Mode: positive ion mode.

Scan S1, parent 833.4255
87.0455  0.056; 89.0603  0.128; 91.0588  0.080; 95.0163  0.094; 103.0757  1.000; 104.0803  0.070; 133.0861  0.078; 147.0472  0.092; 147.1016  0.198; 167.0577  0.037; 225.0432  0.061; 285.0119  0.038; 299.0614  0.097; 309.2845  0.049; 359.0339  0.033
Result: By mass alone: 89.0603 C4H9O2+, 87.0455 C4H7O2+. tR 640 s.

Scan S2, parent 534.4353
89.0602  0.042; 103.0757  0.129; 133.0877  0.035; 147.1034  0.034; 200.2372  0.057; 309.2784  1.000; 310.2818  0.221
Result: Ion C29H60NO7+, likely [M+NH4]+ of C29H56O7; structure open. Much of the strong signal is not assigned to this ion. tR 539 s.

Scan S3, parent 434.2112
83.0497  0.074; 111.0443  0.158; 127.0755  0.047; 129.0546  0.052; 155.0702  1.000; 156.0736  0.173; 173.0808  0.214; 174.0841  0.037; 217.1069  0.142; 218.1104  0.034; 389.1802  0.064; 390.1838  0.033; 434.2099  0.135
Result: Ion C20H33O10+, likely [M+H]+ of C20H32O10; structure open. What was isolated is the M+1 isotope of that ion. tR 651 s.

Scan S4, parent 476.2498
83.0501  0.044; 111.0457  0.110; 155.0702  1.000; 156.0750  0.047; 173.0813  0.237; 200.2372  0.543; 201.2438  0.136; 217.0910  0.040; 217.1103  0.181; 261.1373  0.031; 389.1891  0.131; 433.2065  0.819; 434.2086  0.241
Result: Candidate ion formulas, none certain: C22H38NO10+ (66% of fragment height). By mass alone: 111.0457 C6H7O2+. tR 563 s.

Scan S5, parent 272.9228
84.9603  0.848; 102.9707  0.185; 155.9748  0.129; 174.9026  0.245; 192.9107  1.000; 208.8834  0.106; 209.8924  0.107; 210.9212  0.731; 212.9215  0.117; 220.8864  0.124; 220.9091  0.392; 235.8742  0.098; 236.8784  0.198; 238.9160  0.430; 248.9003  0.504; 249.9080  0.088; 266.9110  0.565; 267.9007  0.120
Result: Likely inorganic or metal-containing ion. tR 666 s.

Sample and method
Organism or sample type: Homo sapiens
Acquired on: Q Exactive
Preparation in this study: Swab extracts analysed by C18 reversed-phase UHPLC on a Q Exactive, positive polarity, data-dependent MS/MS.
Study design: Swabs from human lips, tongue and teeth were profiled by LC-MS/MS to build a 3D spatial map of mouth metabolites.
Material: mouth swab
Method: C18 RP-UHPLC, Q Exactive, positive mode
Project: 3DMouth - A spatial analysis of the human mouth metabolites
